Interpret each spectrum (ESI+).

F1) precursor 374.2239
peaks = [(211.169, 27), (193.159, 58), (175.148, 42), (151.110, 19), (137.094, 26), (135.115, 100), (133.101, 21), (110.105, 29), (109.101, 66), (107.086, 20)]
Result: By mass alone: 133.101 C10H13+, 109.101 C8H13+, 107.086 C8H11+. Formula: undetermined. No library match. Elutes at 186 s.

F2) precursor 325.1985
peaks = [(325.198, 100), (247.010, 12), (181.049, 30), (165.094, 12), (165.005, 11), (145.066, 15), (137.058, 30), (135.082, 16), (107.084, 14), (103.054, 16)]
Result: By mass alone: 103.054 C8H7+. Formula: undetermined. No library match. Elutes at 195 s.

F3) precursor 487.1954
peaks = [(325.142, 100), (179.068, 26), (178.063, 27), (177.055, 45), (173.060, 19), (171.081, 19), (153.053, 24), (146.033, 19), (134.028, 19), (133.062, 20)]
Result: Best ion formula, uncertain: C26H31O9+. Elutes at 243 s.

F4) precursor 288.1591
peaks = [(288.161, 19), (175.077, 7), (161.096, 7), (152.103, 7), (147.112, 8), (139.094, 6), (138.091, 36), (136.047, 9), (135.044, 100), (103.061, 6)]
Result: Formula: undetermined. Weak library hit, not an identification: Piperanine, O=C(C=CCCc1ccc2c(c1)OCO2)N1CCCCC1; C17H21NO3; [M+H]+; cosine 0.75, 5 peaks. Elutes at 292 s.

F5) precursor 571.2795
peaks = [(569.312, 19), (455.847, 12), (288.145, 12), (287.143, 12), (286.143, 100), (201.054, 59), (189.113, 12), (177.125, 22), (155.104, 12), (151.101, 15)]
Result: [2M+H]+ of C17H19NO3, probably Piperine, O=C(C=CC=Cc1ccc2c(c1)OCO2)N1CCCCC1. This ion alone may not settle the call. Elutes at 297 s.
Annotated peaks: 189.113: C9H17O4+; 201.054: C12H9O3+; 286.143: C17H20NO3+; 287.143: C21H19O+

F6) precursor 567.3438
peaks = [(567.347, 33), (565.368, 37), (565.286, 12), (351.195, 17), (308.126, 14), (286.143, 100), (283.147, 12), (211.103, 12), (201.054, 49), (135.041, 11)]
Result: Formula: undetermined. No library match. Elutes at 299 s.

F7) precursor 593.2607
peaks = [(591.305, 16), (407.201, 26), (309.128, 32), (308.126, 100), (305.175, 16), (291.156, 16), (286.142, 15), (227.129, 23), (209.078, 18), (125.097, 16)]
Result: [2M+Na]+ of C17H19NO3, probably Piperine, O=C(C=CC=Cc1ccc2c(c1)OCO2)N1CCCCC1. Class: Benzodioxoles. This ion alone may not settle the call. Elutes at 300 s.
Annotated peaks: 125.097: C8H13O+; 227.129: C12H19O4+; 305.175: C18H25O4+; 308.126: C17H19NNaO3+; 407.201: C29H27O2+ (C5H11N2NaO4 lost)

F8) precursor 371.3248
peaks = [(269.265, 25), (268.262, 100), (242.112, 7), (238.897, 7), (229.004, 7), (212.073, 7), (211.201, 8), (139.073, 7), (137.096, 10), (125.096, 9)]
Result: The ion is C21H43N2O3+. This scan alone may not settle the call. Elutes at 324 s.
Annotated peaks: 125.096: C8H13O+; 137.096: C9H13O+; 268.262: C17H34NO+ (C4H9NO2 lost)

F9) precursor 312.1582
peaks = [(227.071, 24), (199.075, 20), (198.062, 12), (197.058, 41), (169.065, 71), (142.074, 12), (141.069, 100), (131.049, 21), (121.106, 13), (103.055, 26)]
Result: The ion is C19H22NO3+. This scan alone may not settle the call. Elutes at 325 s.
Annotated peaks: 103.055: C8H7+; 131.049: C9H7O+ (C10H15NO2 lost); 141.069: C11H9+ (C8H13NO3 lost); 169.065: C12H9O+ (C7H13NO2 lost); 199.075: C13H11O2+ (C6H11NO lost); 227.071: C14H11O3+ (C5H11N lost)

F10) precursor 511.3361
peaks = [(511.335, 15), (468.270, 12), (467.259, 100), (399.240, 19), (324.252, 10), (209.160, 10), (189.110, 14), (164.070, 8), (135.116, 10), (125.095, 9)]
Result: By mass alone: 135.116 C10H15+. Formula: undetermined. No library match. Elutes at 332 s.

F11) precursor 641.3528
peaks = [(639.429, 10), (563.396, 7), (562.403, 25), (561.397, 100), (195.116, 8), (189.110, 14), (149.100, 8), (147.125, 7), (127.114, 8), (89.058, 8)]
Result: Losses from the precursor: SO3 to 561.397. By mass alone: 147.125 C5H15N4O+. Formula: undetermined. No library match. Elutes at 368 s.

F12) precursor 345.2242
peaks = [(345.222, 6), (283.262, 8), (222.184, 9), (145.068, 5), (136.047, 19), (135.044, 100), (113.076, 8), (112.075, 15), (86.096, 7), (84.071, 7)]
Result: By mass alone: 86.096 C5H12N+. Formula: undetermined. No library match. Elutes at 370 s.

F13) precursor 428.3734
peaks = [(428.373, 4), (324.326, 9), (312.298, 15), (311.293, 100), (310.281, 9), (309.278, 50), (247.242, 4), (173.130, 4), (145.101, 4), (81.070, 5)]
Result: [M]+ of C25H50NO4; a weak lead is CCCCCCCCC=CCCCCCCCC(=O)OCC[N+](C)(CCO)CCO or something close to it. This scan alone may not settle the call. Elutes at 407 s.
Annotated peaks: 81.070: C6H9+; 309.278: C20H37O2+ (C5H13NO2 lost); 311.293: C20H39O2+ (C5H11NO2 lost); 324.326: C21H42NO+ (C4H8O3 lost); 428.373: C25H50NO4+ precursor
Possible structures for C25H50NO4 [M]+ (probability): CCCCCCCCC=CCCCCCCCC(=O)OCC[N+](C)(CCO)CCO (51%); something else (49%)

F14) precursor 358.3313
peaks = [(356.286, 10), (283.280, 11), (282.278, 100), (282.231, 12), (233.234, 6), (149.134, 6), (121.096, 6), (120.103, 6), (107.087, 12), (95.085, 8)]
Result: C21H44NO3+; most likely C21H43NO3 as [M+H]+. No structure assigned. This scan alone may not settle the call. Elutes at 417 s.
Annotated peaks: 95.085: C7H11+; 120.103: C5H14NO2+; 282.278: C18H36NO+ (C3H8O2 lost)
Possible structures for C21H43NO3 [M+H]+ (probability): CCCCCCCCCCCCCCCC(=O)NCCOCCOC (in silico) (11%); CCCCCCCCCCCCCCCC(=O)NCCOCC(C)O (in silico) (3%); something else (86%)

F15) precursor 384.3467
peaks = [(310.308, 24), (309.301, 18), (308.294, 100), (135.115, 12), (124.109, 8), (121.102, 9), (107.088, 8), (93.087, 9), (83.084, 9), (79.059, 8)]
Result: Best ion formula, uncertain: C23H46NO3+. This scan alone may not settle the call. Elutes at 427 s.
Annotated peaks: 121.102: C9H13+; 308.294: C20H38NO+ (C3H8O2 lost)

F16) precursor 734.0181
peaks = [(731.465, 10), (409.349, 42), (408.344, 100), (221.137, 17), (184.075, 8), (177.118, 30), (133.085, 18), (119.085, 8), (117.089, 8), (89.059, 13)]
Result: By mass alone: 119.085 C9H11+, 89.059 C4H9O2+. Formula: undetermined. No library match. Elutes at 448 s.

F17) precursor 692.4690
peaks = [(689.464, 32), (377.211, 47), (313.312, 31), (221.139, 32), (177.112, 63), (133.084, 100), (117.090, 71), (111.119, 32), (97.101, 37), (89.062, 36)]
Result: By mass alone: 97.101 C7H13+. Formula: undetermined. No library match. Elutes at 449 s.

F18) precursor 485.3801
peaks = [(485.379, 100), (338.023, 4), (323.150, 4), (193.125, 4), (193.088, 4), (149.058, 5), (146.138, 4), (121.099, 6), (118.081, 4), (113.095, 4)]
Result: Best ion formula, uncertain: C26H54NaO6+. This ion alone may not settle the call. Elutes at 474 s.

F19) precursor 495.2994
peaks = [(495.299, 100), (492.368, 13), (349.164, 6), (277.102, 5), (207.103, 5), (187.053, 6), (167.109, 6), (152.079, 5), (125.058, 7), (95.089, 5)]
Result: The ion is C29H45NaO3P+. This ion alone may not settle the call. Elutes at 499 s.

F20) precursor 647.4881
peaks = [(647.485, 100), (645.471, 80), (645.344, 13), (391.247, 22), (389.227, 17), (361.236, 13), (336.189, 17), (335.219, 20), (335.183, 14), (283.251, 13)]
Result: Formula: undetermined. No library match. Elutes at 528 s.

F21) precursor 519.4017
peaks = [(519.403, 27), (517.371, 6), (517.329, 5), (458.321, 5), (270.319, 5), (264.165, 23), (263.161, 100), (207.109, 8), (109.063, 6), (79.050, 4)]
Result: C30H56NaO5+; most likely C30H56O5 as [M+Na]+. No structure assigned. Class: Fatty Acyls. This scan alone may not settle the call. Elutes at 543 s.
Annotated peaks: 109.063: C5H10NaO+; 263.161: C14H24NaO3+; 519.403: C30H56NaO5+ precursor

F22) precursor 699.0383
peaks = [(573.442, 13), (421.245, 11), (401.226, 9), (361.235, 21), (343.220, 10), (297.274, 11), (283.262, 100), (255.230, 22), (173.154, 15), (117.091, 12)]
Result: By mass alone: 173.154 C10H21O2+. Formula: undetermined. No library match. Elutes at 578 s.

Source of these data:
Sample origin: Homo sapiens
MS platform: maXis
Study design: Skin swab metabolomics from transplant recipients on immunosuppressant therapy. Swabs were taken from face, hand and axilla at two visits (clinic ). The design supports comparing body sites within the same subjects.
Sample: time: clinic visit; treatment: immunosuppressant therapy after organ transplant; side: Left; method: reverse phase C18, ESI positive, maXis Impact HD; material: face skin swab; extract: methanol 100%; clinical group: transplant recipients, chronic illness
Dataset: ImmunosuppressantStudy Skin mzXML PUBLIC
